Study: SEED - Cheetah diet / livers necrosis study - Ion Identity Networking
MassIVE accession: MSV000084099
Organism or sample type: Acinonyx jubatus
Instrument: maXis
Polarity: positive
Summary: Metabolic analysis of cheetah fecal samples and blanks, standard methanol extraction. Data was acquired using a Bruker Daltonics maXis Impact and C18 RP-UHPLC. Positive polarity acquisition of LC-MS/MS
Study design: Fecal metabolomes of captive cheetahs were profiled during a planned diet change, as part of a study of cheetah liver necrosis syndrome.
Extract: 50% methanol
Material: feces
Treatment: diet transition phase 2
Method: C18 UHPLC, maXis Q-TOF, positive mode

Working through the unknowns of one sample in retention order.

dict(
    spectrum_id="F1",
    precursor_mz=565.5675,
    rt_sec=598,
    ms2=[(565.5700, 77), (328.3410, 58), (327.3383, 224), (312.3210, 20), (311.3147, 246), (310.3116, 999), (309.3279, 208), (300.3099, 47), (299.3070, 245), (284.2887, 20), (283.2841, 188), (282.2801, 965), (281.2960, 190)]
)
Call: [M+H]+ of C36H72N2O2; probably N-[2-(hexadecanoylamino)ethyl]octadecanamide, CCCCCCCCCCCCCCCCCC(=O)NCCNC(=O)CCCCCCCCCCCCCCC or a near isomer. Class: Fatty Acyls.
Fragment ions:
- m/z 281.2960 C18H37N2+
- m/z 282.2801 C18H36NO+
- m/z 299.3070 C18H39N2O+
- m/z 309.3279 C20H41N2+
- m/z 310.3116 C20H40NO+
- m/z 327.3383 C20H43N2O+
- m/z 565.5700 C36H73N2O2+ (precursor)
Chance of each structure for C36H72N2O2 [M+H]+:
- N-[2-(hexadecanoylamino)ethyl]octadecanamide, CCCCCCCCCCCCCCCCCC(=O)NCCNC(=O)CCCCCCCCCCCCCCC: 73%
- other: 27%

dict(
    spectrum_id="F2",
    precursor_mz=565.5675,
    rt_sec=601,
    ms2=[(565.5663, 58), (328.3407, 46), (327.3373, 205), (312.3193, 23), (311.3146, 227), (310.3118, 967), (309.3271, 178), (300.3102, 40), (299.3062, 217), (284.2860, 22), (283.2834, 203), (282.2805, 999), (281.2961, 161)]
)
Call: [M+H]+ of C36H72N2O2; probably N-[2-(hexadecanoylamino)ethyl]octadecanamide, CCCCCCCCCCCCCCCCCC(=O)NCCNC(=O)CCCCCCCCCCCCCCC or a near isomer. Class: Fatty Acyls.
Fragment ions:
- m/z 281.2961 C18H37N2+
- m/z 282.2805 C18H36NO+
- m/z 299.3062 C18H39N2O+
- m/z 309.3271 C20H41N2+
- m/z 310.3118 C20H40NO+
- m/z 327.3373 C20H43N2O+
- m/z 565.5663 C36H73N2O2+ (precursor)
Chance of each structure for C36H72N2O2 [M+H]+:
- N-[2-(hexadecanoylamino)ethyl]octadecanamide, CCCCCCCCCCCCCCCCCC(=O)NCCNC(=O)CCCCCCCCCCCCCCC: 73%
- other: 27%

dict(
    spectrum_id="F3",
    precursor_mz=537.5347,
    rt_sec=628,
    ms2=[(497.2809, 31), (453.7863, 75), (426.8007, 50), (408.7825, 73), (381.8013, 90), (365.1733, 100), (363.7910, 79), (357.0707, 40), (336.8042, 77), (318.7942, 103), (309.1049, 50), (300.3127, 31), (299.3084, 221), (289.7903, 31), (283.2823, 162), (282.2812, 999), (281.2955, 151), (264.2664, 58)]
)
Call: Tentatively N-[2-(hexadecanoylamino)ethyl]hexadecanamide, CCCCCCCCCCCCCCCC(=O)NCCNC(=O)CCCCCCCCCCCCCCC or a related isomer (C34H68N2O2, [M+H]+). Class: Fatty Acyls.
Fragment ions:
- m/z 281.2955 C18H37N2+
- m/z 282.2812 C18H36NO+
- m/z 299.3084 C18H39N2O+
Chance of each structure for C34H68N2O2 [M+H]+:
- N-[2-(hexadecanoylamino)ethyl]hexadecanamide, CCCCCCCCCCCCCCCC(=O)NCCNC(=O)CCCCCCCCCCCCCCC: 64%
- other: 36%

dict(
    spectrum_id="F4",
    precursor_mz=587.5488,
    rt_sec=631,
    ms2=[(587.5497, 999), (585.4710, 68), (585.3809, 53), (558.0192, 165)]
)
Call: Ion formula C36H72N2NaO2+; adduct and structure open. This ion alone may not settle the call.

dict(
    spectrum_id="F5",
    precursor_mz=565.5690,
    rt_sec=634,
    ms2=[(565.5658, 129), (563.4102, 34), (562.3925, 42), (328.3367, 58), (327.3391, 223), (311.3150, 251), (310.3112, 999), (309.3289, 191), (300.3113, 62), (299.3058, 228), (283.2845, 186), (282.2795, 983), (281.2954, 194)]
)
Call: [M+H]+ of C36H72N2O2; probably N-[2-(hexadecanoylamino)ethyl]octadecanamide, CCCCCCCCCCCCCCCCCC(=O)NCCNC(=O)CCCCCCCCCCCCCCC or a near isomer. Class: Fatty Acyls.
Fragment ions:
- m/z 281.2954 C18H37N2+
- m/z 282.2795 C18H36NO+
- m/z 299.3058 C18H39N2O+
- m/z 309.3289 C20H41N2+
- m/z 310.3112 C20H40NO+
- m/z 327.3391 C20H43N2O+
- m/z 565.5658 C36H73N2O2+ (precursor)
Chance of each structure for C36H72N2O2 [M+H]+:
- N-[2-(hexadecanoylamino)ethyl]octadecanamide, CCCCCCCCCCCCCCCCCC(=O)NCCNC(=O)CCCCCCCCCCCCCCC: 73%
- other: 27%

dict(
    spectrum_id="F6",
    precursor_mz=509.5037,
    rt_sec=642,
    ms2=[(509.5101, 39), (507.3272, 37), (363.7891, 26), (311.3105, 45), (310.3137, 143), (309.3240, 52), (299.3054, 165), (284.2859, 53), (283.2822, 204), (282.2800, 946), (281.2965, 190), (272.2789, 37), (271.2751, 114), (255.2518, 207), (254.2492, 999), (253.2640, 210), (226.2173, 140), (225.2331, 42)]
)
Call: Tentatively N-[2-(tetradecanoylamino)ethyl]hexadecanamide, CCCCCCCCCCCCCCCC(=O)NCCNC(=O)CCCCCCCCCCCCC or a related isomer (C32H64N2O2, [M+H]+). Class: Fatty Acyls.
Fragment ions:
- m/z 225.2331 C14H29N2+
- m/z 226.2173 C14H28NO+
- m/z 253.2640 C16H33N2+
- m/z 254.2492 C16H32NO+
- m/z 271.2751 C16H35N2O+
- m/z 281.2965 C18H37N2+
- m/z 282.2800 C18H36NO+
- m/z 299.3054 C18H39N2O+
- m/z 509.5101 C32H65N2O2+ (precursor)
Chance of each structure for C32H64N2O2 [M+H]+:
- N-[2-(tetradecanoylamino)ethyl]hexadecanamide, CCCCCCCCCCCCCCCC(=O)NCCNC(=O)CCCCCCCCCCCCC: 50%
- other: 50%

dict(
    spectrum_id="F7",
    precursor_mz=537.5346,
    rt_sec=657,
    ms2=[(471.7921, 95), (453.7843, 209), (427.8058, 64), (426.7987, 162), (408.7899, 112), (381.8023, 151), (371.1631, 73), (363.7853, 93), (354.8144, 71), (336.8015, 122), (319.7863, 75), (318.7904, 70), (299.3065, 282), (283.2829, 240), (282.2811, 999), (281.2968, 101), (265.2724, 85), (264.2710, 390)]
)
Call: Tentatively N-[2-(hexadecanoylamino)ethyl]hexadecanamide, CCCCCCCCCCCCCCCC(=O)NCCNC(=O)CCCCCCCCCCCCCCC or a related isomer (C34H68N2O2, [M+H]+). Class: Fatty Acyls.
Fragment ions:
- m/z 264.2710 C18H34N+
- m/z 281.2968 C18H37N2+
- m/z 282.2811 C18H36NO+
- m/z 299.3065 C18H39N2O+
Chance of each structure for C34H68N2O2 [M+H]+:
- N-[2-(hexadecanoylamino)ethyl]hexadecanamide, CCCCCCCCCCCCCCCC(=O)NCCNC(=O)CCCCCCCCCCCCCCC: 63%
- other: 37%

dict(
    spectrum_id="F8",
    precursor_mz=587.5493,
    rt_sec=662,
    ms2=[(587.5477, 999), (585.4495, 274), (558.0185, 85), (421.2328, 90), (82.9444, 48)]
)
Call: Ion formula C36H72N2NaO2+; adduct and structure open. This ion alone may not settle the call.

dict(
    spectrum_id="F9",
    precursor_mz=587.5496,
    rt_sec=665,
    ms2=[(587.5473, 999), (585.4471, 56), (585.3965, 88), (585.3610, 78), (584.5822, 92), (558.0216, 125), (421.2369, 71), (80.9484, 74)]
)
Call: Likely inorganic or metal-containing ion. This scan alone may not settle the call.

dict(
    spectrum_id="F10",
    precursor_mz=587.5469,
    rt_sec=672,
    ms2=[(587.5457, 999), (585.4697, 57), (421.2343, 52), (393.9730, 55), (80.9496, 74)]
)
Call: Likely inorganic or metal-containing ion. This scan alone may not settle the call.

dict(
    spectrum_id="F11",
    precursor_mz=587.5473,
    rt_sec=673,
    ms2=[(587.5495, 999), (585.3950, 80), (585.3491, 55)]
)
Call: Likely inorganic or metal-containing ion. This scan alone may not settle the call.

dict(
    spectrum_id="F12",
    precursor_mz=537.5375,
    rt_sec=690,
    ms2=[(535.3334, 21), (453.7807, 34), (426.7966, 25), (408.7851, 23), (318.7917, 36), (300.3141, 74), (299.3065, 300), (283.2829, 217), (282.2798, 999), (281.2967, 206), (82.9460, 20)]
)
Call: Tentatively N-[2-(hexadecanoylamino)ethyl]hexadecanamide, CCCCCCCCCCCCCCCC(=O)NCCNC(=O)CCCCCCCCCCCCCCC or a related isomer (C34H68N2O2, [M+H]+).
Fragment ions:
- m/z 281.2967 C18H37N2+
- m/z 282.2798 C18H36NO+
- m/z 299.3065 C18H39N2O+
Chance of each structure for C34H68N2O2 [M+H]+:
- N-[2-(hexadecanoylamino)ethyl]hexadecanamide, CCCCCCCCCCCCCCCC(=O)NCCNC(=O)CCCCCCCCCCCCCCC: 68%
- other: 32%

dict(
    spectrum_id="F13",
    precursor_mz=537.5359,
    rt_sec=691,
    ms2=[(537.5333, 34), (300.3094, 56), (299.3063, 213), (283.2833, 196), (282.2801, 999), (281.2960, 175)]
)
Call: Tentatively N-[2-(hexadecanoylamino)ethyl]hexadecanamide, CCCCCCCCCCCCCCCC(=O)NCCNC(=O)CCCCCCCCCCCCCCC or a related isomer (C34H68N2O2, [M+H]+). Class: Fatty Acyls.
Fragment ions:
- m/z 281.2960 C18H37N2+
- m/z 282.2801 C18H36NO+
- m/z 299.3063 C18H39N2O+
- m/z 537.5333 C34H69N2O2+ (precursor)
Chance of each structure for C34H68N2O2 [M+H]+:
- N-[2-(hexadecanoylamino)ethyl]hexadecanamide, CCCCCCCCCCCCCCCC(=O)NCCNC(=O)CCCCCCCCCCCCCCC: 68%
- other: 32%

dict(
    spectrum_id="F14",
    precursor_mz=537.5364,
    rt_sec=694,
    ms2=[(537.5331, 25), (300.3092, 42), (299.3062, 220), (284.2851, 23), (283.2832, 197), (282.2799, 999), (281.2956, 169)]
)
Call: Tentatively N-[2-(hexadecanoylamino)ethyl]hexadecanamide, CCCCCCCCCCCCCCCC(=O)NCCNC(=O)CCCCCCCCCCCCCCC or a related isomer (C34H68N2O2, [M+H]+). Class: Fatty Acyls.
Fragment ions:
- m/z 281.2956 C18H37N2+
- m/z 282.2799 C18H36NO+
- m/z 299.3062 C18H39N2O+
- m/z 537.5331 C34H69N2O2+ (precursor)
Chance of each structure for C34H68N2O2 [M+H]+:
- N-[2-(hexadecanoylamino)ethyl]hexadecanamide, CCCCCCCCCCCCCCCC(=O)NCCNC(=O)CCCCCCCCCCCCCCC: 68%
- other: 32%

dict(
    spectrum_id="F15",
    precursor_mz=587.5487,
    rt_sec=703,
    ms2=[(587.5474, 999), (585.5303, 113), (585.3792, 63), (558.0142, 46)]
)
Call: Likely inorganic or metal-containing ion. This scan alone may not settle the call.

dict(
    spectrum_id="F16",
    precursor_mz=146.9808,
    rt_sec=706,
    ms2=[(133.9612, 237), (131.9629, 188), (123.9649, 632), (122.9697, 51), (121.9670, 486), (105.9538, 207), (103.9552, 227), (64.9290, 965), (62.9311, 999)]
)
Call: Likely inorganic or metal-containing ion.

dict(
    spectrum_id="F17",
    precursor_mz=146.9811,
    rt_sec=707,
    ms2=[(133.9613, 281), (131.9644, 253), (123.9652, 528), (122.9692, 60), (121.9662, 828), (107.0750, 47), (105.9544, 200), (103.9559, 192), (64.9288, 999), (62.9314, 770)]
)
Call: Likely inorganic or metal-containing ion.

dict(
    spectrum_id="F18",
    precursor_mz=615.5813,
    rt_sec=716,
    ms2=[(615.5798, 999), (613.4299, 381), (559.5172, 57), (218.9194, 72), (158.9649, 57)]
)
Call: Likely inorganic or metal-containing ion. This scan alone may not settle the call.

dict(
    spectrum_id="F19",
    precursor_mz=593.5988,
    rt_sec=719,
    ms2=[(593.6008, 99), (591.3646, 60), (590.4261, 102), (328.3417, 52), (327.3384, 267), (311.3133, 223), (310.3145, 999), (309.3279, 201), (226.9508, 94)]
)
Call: Ion formula probably C38H77N2O2+. The call may need more than this one scan. Some main peaks are unassigned, so the spectrum may be mixed.

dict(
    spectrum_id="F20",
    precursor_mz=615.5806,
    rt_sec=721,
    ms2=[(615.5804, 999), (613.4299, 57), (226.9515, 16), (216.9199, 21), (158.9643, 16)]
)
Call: Ion formula C38H76N2NaO2+; adduct and structure open. This ion alone may not settle the call.

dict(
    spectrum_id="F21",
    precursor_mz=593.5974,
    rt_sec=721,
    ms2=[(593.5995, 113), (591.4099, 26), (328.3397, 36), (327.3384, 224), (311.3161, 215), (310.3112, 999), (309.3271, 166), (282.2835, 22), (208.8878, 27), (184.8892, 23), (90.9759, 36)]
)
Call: [M+H]+ of C38H76N2O2; probably CCCCCCCCCCCCCCCCCC(=O)NCCNC(=O)CCCCCCCCCCCCCCCCC or a near isomer. Class: Fatty Acyls.
Fragment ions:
- m/z 309.3271 C20H41N2+
- m/z 310.3112 C20H40NO+
- m/z 327.3384 C20H43N2O+
- m/z 593.5995 C38H77N2O2+ (precursor)
Chance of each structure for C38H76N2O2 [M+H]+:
- CCCCCCCCCCCCCCCCCC(=O)NCCNC(=O)CCCCCCCCCCCCCCCCC: 75%
- other: 25%

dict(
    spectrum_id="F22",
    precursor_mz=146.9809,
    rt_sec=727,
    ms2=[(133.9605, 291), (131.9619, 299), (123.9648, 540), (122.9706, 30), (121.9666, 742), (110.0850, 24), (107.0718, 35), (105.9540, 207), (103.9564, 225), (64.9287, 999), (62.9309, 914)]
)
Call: Likely inorganic or metal-containing ion.

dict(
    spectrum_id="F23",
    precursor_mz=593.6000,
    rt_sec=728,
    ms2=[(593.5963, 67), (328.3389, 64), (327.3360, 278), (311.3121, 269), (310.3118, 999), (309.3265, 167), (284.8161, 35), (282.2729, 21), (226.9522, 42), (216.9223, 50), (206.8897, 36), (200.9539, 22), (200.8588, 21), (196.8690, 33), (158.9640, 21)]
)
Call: Formula candidates: C38H77N2O2+, score 0.18.

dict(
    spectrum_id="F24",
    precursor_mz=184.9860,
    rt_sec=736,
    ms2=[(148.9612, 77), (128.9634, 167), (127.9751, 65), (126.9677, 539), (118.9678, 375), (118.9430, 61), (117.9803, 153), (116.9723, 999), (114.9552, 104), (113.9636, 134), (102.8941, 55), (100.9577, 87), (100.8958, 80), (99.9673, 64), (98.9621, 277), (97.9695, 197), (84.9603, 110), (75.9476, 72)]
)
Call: Likely inorganic or metal-containing ion.

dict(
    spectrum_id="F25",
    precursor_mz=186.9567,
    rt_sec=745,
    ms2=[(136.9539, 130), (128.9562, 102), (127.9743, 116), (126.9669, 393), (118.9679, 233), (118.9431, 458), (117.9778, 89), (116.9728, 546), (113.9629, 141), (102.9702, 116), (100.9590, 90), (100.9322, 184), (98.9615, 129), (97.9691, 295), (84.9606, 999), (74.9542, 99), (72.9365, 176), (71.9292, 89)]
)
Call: Likely inorganic or metal-containing ion.

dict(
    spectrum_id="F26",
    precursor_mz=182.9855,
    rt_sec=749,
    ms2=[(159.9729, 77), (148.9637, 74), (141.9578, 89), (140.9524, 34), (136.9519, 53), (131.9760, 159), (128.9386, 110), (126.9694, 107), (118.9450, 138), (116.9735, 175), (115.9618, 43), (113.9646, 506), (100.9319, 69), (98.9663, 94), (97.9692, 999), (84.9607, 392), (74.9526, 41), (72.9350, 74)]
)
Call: Likely inorganic or metal-containing ion.
